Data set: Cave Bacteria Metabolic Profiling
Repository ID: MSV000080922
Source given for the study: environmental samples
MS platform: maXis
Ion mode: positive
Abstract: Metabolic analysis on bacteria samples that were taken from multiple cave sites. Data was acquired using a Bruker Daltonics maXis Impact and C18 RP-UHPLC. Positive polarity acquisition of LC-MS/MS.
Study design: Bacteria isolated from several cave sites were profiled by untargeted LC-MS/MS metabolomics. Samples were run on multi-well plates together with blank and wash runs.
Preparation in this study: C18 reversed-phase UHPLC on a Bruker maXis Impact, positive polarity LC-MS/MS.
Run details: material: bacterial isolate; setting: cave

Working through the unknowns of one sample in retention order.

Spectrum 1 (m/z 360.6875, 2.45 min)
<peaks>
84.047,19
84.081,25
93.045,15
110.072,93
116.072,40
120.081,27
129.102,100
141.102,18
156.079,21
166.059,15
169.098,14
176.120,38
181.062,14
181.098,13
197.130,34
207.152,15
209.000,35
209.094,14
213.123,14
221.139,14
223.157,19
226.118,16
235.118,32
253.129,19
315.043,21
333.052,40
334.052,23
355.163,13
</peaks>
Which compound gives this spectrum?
Fragments with one fitting formula: 116.072 C5H10NO2+, 84.081 C5H10N+. Possible markers: 84.081 (lysine or pipecolate immonium). No formula scored well. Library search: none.

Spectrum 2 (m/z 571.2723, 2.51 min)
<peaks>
102.054,14 "C4H8NO2+"
116.072,22 "C5H10NO2+"
120.081,35 "C8H10N+"
147.076,31 "C5H11N2O3+"
185.057,19
187.108,100 "C8H15N2O3+"
188.112,15
195.111,24
197.130,15 "C10H17N2O2+"
198.121,16
213.124,54 "C10H17N2O3+"
215.139,17 "C10H19N2O3+"
216.099,23 "C8H14N3O4+"
217.082,33
217.134,62 "C13H17N2O+"
226.119,24 "C10H16N3O3+"
227.111,32
234.112,15 "C13H16NO3+"
240.097,23
244.129,50 "C10H18N3O4+"
245.129,48 "C14H17N2O2+"
258.109,16 "C10H16N3O5+"
263.138,20
268.091,69
286.103,36 "C11H16N3O6+"
314.135,14
331.160,44
428.214,76
</peaks>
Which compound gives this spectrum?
Likely formula C24H38N6O10 ([M+H]+, ion C24H39N6O10+). This scan alone may not settle the call.

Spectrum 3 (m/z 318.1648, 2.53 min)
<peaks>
84.081,22 "C5H10N+"
103.057,5
116.069,8 "C5H10NO2+"
120.081,23 "C8H10N+"
125.072,27 "C6H9N2O+"
126.077,5
129.103,10 "C6H13N2O+"
130.065,18 "C9H8N+"
130.088,11 "C6H12NO2+"
147.114,17 "C6H15N2O2+"
153.102,22 "C8H13N2O+"
173.130,23 "C8H17N2O2+"
181.097,28 "C9H13N2O2+"
182.098,5
199.118,7
203.117,9 "C12H15N2O+"
217.133,11
226.154,7 "C11H20N3O2+"
227.118,48
228.122,10
244.165,39 "C11H22N3O3+"
255.114,20
256.115,5
282.159,5
283.149,5
300.171,100
301.174,17
303.140,5
</peaks>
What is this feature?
Likely formula C13H23N3O6 ([M+H]+, ion C13H24N3O6+). This scan alone may not settle the call.

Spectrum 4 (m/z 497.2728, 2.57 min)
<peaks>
116.071,5 "C5H10NO2+"
127.087,24 "C6H11N2O+"
133.061,6 "C4H9N2O3+"
155.082,46 "C7H11N2O2+"
156.085,4
213.087,15
230.115,100 "C9H16N3O4+"
231.117,10
240.170,4 "C12H22N3O2+"
263.139,4 "C14H19N2O3+"
268.093,5 "C11H14N3O5+"
</peaks>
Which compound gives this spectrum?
[M+H]+ of C22H36N6O7; a weak lead is CCC(C)C(NC(=O)C1CCCN1C(=O)CN)C(=O)N1CCCC1C(=O)NC(CC(N)=O)C(=O)O or something close to it. Likely class: Polypeptides.
Possible structures for C22H36N6O7 [M+H]+ (probability): CCC(C)C(NC(=O)C1CCCN1C(=O)CN)C(=O)N1CCCC1C(=O)NC(CC(N)=O)C(=O)O: 0.30 | CC(C)CC(NC(=O)C1CCCN1C(=O)CN)C(=O)N1CCCC1C(=O)NC(CC(N)=O)C(=O)O (in silico): 0.10 | none of these: 0.60

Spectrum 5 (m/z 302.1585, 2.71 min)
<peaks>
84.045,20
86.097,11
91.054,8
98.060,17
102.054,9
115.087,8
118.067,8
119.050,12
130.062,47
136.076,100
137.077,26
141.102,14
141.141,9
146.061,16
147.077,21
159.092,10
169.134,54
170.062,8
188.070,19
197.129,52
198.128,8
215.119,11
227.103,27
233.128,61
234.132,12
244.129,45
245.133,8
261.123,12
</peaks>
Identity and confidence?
Fragments with one fitting formula: 115.087 C5H11N2O+, 102.054 C4H8NO2+, 86.097 C5H12N+, 84.045 C4H6NO+. Possible markers: 84.045 (glutamate or glutamine fragment). No formula scored well. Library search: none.

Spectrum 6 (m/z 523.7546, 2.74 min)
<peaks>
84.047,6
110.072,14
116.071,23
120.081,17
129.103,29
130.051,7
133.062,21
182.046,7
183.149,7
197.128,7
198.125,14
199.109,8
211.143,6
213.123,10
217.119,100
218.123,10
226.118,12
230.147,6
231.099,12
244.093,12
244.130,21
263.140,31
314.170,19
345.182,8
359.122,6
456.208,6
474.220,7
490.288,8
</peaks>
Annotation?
Fragments with one fitting formula: 116.071 C5H10NO2+. No formula scored well. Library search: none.

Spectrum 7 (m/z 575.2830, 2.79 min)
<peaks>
101.071,7 "C4H9N2O+"
115.088,6 "C5H11N2O+"
116.070,16 "C5H10NO2+"
120.081,58 "C8H10N+"
126.055,10 "C6H8NO2+"
167.118,6 "C9H15N2O+"
195.113,9 "C10H15N2O2+"
198.125,11 "C9H16N3O2+"
215.140,6 "C10H19N2O3+"
216.099,13 "C8H14N3O4+"
217.084,14
217.134,86 "C13H17N2O+"
218.136,13
226.119,41 "C10H16N3O3+"
227.120,6
234.109,13 "C8H16N3O5+"
245.128,46 "C14H17N2O2+"
246.133,9
263.139,18 "C14H19N2O3+"
313.151,7 "C13H21N4O5+"
314.135,10
323.170,8
331.162,71
332.163,8
342.181,6
428.214,100
429.216,26
575.282,28 "C27H39N6O8+ (precursor)"
</peaks>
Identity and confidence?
Likely NC(=O)CCC(NC(=O)C1CCCN1C(=O)C1CCCN1C(=O)C(N)Cc1ccccc1)C(=O)NC(CO)C(=O)O or a close isomer (C27H38N6O8, [M+H]+). Likely class: Polypeptides.
Possible structures for C27H38N6O8 [M+H]+ (probability): NC(=O)CCC(NC(=O)C1CCCN1C(=O)C1CCCN1C(=O)C(N)Cc1ccccc1)C(=O)NC(CO)C(=O)O: 0.76 | none of these: 0.24

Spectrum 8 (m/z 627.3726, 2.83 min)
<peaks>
155.081,26 "C7H11N2O2+"
169.134,38 "C9H17N2O+"
171.113,12 "C8H15N2O2+"
183.150,41 "C10H19N2O+"
197.129,68 "C10H17N2O2+"
198.132,11
199.109,18 "C9H15N2O3+"
211.145,46 "C11H19N2O2+"
215.139,20 "C10H19N2O3+"
217.119,100
218.121,16
240.171,10 "C12H22N3O2+"
244.130,20 "C10H18N3O4+"
268.166,34 "C13H22N3O3+"
292.202,16 "C16H26N3O2+"
294.181,24 "C15H24N3O3+"
310.212,22
312.192,61
313.195,12
318.166,48 "C13H24N3O6+"
367.233,12
383.229,12
383.266,13
393.249,24
411.261,66
412.263,16
528.304,17 "C24H42N5O8+"
627.371,51 "C29H51N6O9+ (precursor)"
</peaks>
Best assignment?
[M+H]+ of C29H50N6O9; a weak lead is CCC(C)C(NC(=O)C1CCCN1C(=O)C(N)C(C)C)C(=O)NC(C(=O)N1CCCC1C(=O)NC(C(=O)O)C(C)O)C(C)O or something close to it. Likely class: Polypeptides.
Possible structures for C29H50N6O9 [M+H]+ (probability): CCC(C)C(NC(=O)C1CCCN1C(=O)C(N)C(C)C)C(=O)NC(C(=O)N1CCCC1C(=O)NC(C(=O)O)C(C)O)C(C)O: 0.38 | CC(C)CC(NC(=O)C1CCCN1C(=O)C(N)C(C)C)C(=O)NC(C(=O)N1CCCC1C(=O)NC(C(=O)O)C(C)O)C(C)O (in silico): 0.04 | none of these: 0.58

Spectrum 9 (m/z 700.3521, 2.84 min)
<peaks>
116.071,14 "C5H10NO2+"
120.081,10 "C8H10N+"
129.104,7
197.128,4 "C10H17N2O2+"
213.088,11
213.123,6 "C10H17N2O3+"
215.140,4 "C10H19N2O3+"
217.118,11
226.119,4 "C10H16N3O3+"
227.104,4
230.114,100
231.100,19
241.081,9
243.134,5
259.092,57
260.097,5
263.139,36 "C14H19N2O3+"
329.183,7
344.181,6
354.167,8
359.156,6
360.143,7
372.176,36
373.181,10
443.250,5
471.245,9
</peaks>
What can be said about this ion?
[M+H]+ of C30H49N7O12; a weak lead is CCC(C)C(NC(=O)C(CCC(=O)O)NC(=O)C(N)CCC(=O)O)C(=O)NC(C(=O)N1CCCC1C(=O)NC(CC(N)=O)C(=O)O)C(C)C or something close to it.
Possible structures for C30H49N7O12 [M+H]+ (probability): CCC(C)C(NC(=O)C(CCC(=O)O)NC(=O)C(N)CCC(=O)O)C(=O)NC(C(=O)N1CCCC1C(=O)NC(CC(N)=O)C(=O)O)C(C)C: 0.33 | none of these: 0.67

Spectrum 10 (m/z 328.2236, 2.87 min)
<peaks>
84.045,6 "C4H6NO+"
84.082,4 "C5H10N+"
86.096,12 "C5H12N+"
98.062,6 "C5H8NO+"
129.103,5 "C6H13N2O+"
138.092,6 "C8H12NO+"
139.125,11
169.135,9 "C9H17N2O+"
176.079,4
181.099,4
183.114,15 "C9H15N2O2+"
183.145,5
187.145,8 "C9H19N2O2+"
198.088,4 "C8H12N3O3+"
208.108,8
215.140,100 "C10H19N2O3+"
216.143,11
226.117,5 "C10H16N3O3+"
229.156,12 "C11H21N2O3+"
276.169,5 "C15H22N3O2+"
289.157,4
</peaks>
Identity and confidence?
Likely formula C16H29N3O4 ([M+H]+, ion C16H30N3O4+).

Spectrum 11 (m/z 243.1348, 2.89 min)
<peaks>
84.045,100 "C4H6NO+"
84.084,9
85.049,11
86.098,64 "C5H12N+"
87.102,8
97.989,8
98.059,13 "C5H8NO+"
108.069,11
110.087,8
118.036,9
119.948,9
120.080,14 "C8H10N+"
129.101,8 "C6H13N2O+"
132.102,35 "C6H14NO2+"
145.073,10
151.119,7
152.008,8
152.103,15
153.068,11
153.979,7
154.084,7
155.079,10
156.073,9
178.153,7
181.076,14
182.086,69
187.121,10
230.051,65
</peaks>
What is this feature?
Likely formula C11H18N2O4 ([M+H]+, ion C11H19N2O4+). Likely class: Carboxylic acids and derivatives. This scan alone may not settle the call.
Possible structures for C11H18N2O4 [M+H]+ (probability): Pyroglutamylleucine, CC(C)CC(NC(=O)C1CCC(=O)N1)C(=O)O: 0.27 | PyroglutamylIsoleucine, CCC(C)C(NC(=O)C1CCC(=O)N1)C(=O)O: 0.04 | none of these: 0.69

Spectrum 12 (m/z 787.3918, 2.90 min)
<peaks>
116.071,8 "C5H10NO2+"
120.080,9 "C8H10N+"
147.076,11
189.087,6
209.093,5 "C10H13N2O3+"
217.083,12
227.103,6
230.114,33
243.134,6
244.130,100
245.133,15
263.139,21
264.142,4
314.172,7
329.180,7
346.124,31
347.126,6
431.213,5
445.190,6
459.208,19
460.211,6
525.266,9
547.250,20
558.275,18
559.282,5
</peaks>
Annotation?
Ion formula probably C33H55N8O14+. This scan alone may not settle the call.

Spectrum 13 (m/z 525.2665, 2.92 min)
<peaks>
110.071,13 "C5H8N3+"
115.086,7 "C5H11N2O+"
116.071,9 "C5H10NO2+"
120.082,7 "C8H10N+"
126.054,4 "C6H8NO2+"
129.102,5 "C6H13N2O+"
130.050,10 "C5H8NO3+"
147.077,32 "C5H11N2O3+"
156.076,5 "C6H10N3O2+"
175.120,4 "C6H15N4O2+"
183.149,10 "C10H19N2O+"
187.109,5 "C8H15N2O3+"
197.129,8 "C10H17N2O2+"
199.107,6 "C9H15N2O3+"
203.104,5
211.144,9 "C11H19N2O2+"
213.088,4
213.123,14 "C10H17N2O3+"
217.119,14
227.104,12
240.099,5 "C10H14N3O4+"
244.129,100 "C10H18N3O4+"
245.130,13
263.139,6 "C14H19N2O3+"
314.170,8
316.186,6
411.259,4
413.238,6
</peaks>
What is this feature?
Ion formula probably C23H37N6O8+.

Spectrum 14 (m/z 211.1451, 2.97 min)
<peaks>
86.097,10 "C5H12N+"
98.060,7 "C5H8NO+"
109.010,7
114.091,10 "C6H12NO+"
127.086,5 "C6H11N2O+"
136.021,14
137.073,6 "C7H9N2O+"
138.129,20 "C9H16N+"
153.066,12 "C7H9N2O2+"
154.074,57
155.079,8
155.154,5 "C9H19N2+"
164.017,100
165.019,9
166.013,5
166.124,4 "C10H16NO+"
183.150,15 "C10H19N2O+"
192.012,5
211.145,21 "C11H19N2O2+ (precursor)"
</peaks>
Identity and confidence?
The ion is C11H19N2O2+.

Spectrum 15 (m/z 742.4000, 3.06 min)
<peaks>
155.082,13 "C7H11N2O2+"
169.134,12 "C9H17N2O+"
185.166,4 "C10H21N2O+"
197.129,13 "C10H17N2O2+"
213.161,6 "C11H21N2O2+"
247.129,9
254.150,7 "C12H20N3O3+"
256.130,8
284.126,66
285.128,8
300.157,7
355.198,10
369.214,18
383.194,52
384.196,9
397.209,47
398.212,8
399.220,4
468.283,24
469.286,7
496.277,47
497.280,15
567.351,7
595.345,16
596.348,6
643.330,18 "C28H47N6O11+"
644.333,7
742.400,100 "C33H56N7O12+ (precursor)"
</peaks>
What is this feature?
[M+H]+ of C33H55N7O12; a weak lead is CCC(C)C(NC(=O)C(CCC(=O)O)NC(=O)CNC(=O)C1CCCN1C(=O)C(N)C(C)C)C(=O)NC(C(=O)NC(CCC(=O)O)C(=O)O)C(C)C or something close to it.
Possible structures for C33H55N7O12 [M+H]+ (probability): CCC(C)C(NC(=O)C(CCC(=O)O)NC(=O)CNC(=O)C1CCCN1C(=O)C(N)C(C)C)C(=O)NC(C(=O)NC(CCC(=O)O)C(=O)O)C(C)C: 0.62 | CC(C)CC(NC(=O)C(CCC(=O)O)NC(=O)CNC(=O)C1CCCN1C(=O)C(N)C(C)C)C(=O)NC(C(=O)NC(CCC(=O)O)C(=O)O)C(C)C (in silico): 0.03 | none of these: 0.35

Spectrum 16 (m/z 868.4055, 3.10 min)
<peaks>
195.115,15
217.084,18
227.104,22
278.115,20
296.124,46
296.160,31
314.173,11
324.157,88
325.158,17
329.181,12
340.186,12
347.192,12
393.177,14
409.245,21
437.239,40
494.224,15
522.220,100
523.223,24
551.284,18
607.312,18
635.304,57
636.310,20
670.342,69
671.341,35
850.392,20 "C37H56N9O14+"
851.390,16
852.389,10
868.408,11 "C37H58N9O15+ (precursor)"
</peaks>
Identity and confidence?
Ion formula probably C37H58N9O15+.

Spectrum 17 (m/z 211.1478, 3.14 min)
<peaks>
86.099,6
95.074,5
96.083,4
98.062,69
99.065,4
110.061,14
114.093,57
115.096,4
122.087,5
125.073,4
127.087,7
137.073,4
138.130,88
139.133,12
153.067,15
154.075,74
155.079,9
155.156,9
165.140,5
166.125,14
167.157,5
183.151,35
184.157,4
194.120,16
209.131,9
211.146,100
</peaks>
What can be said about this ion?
Ion formula probably C16H19+. Possibly formed in the source. Some main peaks are unassigned, so the spectrum may be mixed.

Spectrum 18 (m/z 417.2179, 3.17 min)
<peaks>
116.072,14 "C5H10NO2+"
120.083,20 "C8H10N+"
127.089,100
128.091,8
155.084,88 "C12H11+"
156.087,6
159.115,5 "C7H15N2O2+"
217.135,8 "C13H17N2O+"
263.142,6
274.158,5
302.153,8
</peaks>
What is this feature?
Likely formula C21H28N4O5 ([M+H]+, ion C21H29N4O5+). Likely class: Polypeptides.
Possible structures for C21H28N4O5 [M+H]+ (probability): NCC(=O)N1CCCC1C(=O)NC(Cc1ccccc1)C(=O)N1CCCC1C(=O)O (in silico): 0.21 | none of these: 0.79

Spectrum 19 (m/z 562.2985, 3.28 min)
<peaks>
104.055,17 "C4H10NS+"
130.089,9
157.099,4 "C7H13N2O2+"
175.112,12 "C12H15O+"
185.096,21 "C13H13O+"
203.106,10 "C13H15O2+"
213.127,6 "C15H17O+"
229.159,100 "C16H21O+"
230.162,10
245.118,5 "C15H17O3+"
316.135,5 "C13H22N3O4S+"
360.198,8
</peaks>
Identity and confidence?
Likely formula C24H43N5O8S ([M+H]+, ion C24H44N5O8S+).
